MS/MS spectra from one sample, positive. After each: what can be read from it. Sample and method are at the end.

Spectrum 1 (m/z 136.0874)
136.0872:999[precursor] 134.0715:186 111.0554:186 110.0715:207[C5H8N3+] 109.0762:406[C6H9N2+] 97.0762:125[C5H9N2+] 96.0683:279 96.0557:287[C4H6N3+] 95.0605:586[C5H7N2+] 94.0528:209[C5H6N2+•] 93.0448:310[C5H5N2+] 69.0450:151[C3H5N2+] 68.0498:334[C4H6N+] 56.0500:123[C3H6N+]
Best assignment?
Ion formula probably C7H10N3+. Confidence 0.70. tR 5.6 min.

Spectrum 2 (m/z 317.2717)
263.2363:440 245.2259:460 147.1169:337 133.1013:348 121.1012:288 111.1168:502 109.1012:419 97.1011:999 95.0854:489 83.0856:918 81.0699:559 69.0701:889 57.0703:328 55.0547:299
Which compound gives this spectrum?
Low-mass fragments fit 111.1168 C8H15+, 109.1012 C8H13+, 97.1011 C7H13+, 95.0854 C7H11+, 83.0856 C6H11+, 81.0699 C6H9+, 69.0701 C5H9+, 57.0703 C4H9+, 55.0547 C4H7+. tR 4.7 min.

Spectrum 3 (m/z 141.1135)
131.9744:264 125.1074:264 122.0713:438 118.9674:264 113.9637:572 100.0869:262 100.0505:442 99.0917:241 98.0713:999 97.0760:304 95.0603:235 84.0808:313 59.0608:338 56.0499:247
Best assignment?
Likely formula C6H12N4 ([M+H]+, ion C6H13N4+). tR 6.7 min.

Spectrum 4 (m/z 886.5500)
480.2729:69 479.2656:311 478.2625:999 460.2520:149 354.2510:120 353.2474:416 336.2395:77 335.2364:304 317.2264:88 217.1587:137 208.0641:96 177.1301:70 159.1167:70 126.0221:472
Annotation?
Low-mass fragments fit 159.1167 C12H15+. tR 4.2 min.

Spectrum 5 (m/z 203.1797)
203.1797:999[precursor] 161.1324:151[C12H17+] 147.1170:367[C11H15+] 133.1014:208[C10H13+] 131.9745:237 121.1013:355[C9H13+] 119.0857:198[C9H11+] 113.9639:445 109.1013:377[C8H13+] 107.0856:269[C8H11+] 105.0699:160[C8H9+] 95.0855:430[C7H11+] 93.0699:157[C7H9+] 81.0700:273[C6H9+]
Identity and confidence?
Ion formula C15H23+; adduct and structure open. Confidence 1.00. tR 5.3 min.

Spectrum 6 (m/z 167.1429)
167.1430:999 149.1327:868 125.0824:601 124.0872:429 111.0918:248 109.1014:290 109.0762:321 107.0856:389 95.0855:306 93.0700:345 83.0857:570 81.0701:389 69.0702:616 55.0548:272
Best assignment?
Losses from the precursor: H2O to 149.1327. Low-mass fragments fit 149.1327 C11H17+, 111.0918 C6H11N2+, 109.1014 C8H13+, 109.0762 C6H9N2+, 107.0856 C8H11+, 95.0855 C7H11+, 93.0700 C7H9+, 83.0857 C6H11+, 81.0701 C6H9+, 69.0702 C5H9+, 55.0548 C4H7+. tR 5.5 min.

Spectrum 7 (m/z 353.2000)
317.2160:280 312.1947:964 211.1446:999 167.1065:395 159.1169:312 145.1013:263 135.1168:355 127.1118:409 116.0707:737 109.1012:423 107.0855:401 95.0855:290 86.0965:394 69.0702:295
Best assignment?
Low-mass fragments fit 159.1169 C12H15+, 145.1013 C11H13+, 135.1168 C10H15+, 116.0707 C5H10NO2+, 109.1012 C8H13+, 107.0855 C8H11+, 95.0855 C7H11+, 86.0965 C5H12N+, 69.0702 C5H9+. tR 3.3 min.

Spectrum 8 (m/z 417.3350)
417.3370:135[precursor] 400.3291:226 399.3258:576[C27H43O2+] 381.3151:339[C27H41O+] 286.1875:171 285.1841:999 159.1167:176[C12H15+] 145.1013:213[C11H13+] 133.1013:218[C10H13+] 131.0857:221[C10H11+] 109.1012:195[C8H13+] 106.0499:389 95.0855:149[C7H11+] 81.0700:160[C6H9+]
Identity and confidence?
Likely formula C27H48O5 ([M+H-2H2O]+, ion C27H45O3+). Class: Steroids and steroid derivatives. Confidence 0.85. tR 3.9 min.
Possible structures for C27H48O5 [M+H-2H2O]+ (probability): CC(CO)CC(O)CC(C)C1CCC2C3C(O)CC4CC(O)CCC4(C)C3CC(O)C12C (0.06) | Latimerol, CC(CCCC(CO)CO)C1CCC2C3C(O)CC4CC(O)CCC4(C)C3CC(O)C12C (0.05) | 5beta-Bufol, CC(CCCC(C)(O)CO)C1CCC2C3C(O)CC4CC(O)CCC4(C)C3CC(O)C12C (0.04) | other (0.85)

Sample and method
Source: Mus musculus
Mass spectrometer: Q Exactive
Study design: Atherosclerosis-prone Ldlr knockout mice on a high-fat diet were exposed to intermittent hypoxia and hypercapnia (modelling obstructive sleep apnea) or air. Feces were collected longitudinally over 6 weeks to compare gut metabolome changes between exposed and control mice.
Preparation in this study: Fecal samples extracted and analysed by reversed-phase LC-MS/MS on a Q Exactive in positive mode; features detected and networked with GNPS, m/z 75-1000.
Medium: high-fat diet
Treatment: air (control)
Time: age 14 weeks
Genotype: Ldlr knockout
Health: healthy
Method: RPLC positive mode Q Exactive
Material: feces
Title: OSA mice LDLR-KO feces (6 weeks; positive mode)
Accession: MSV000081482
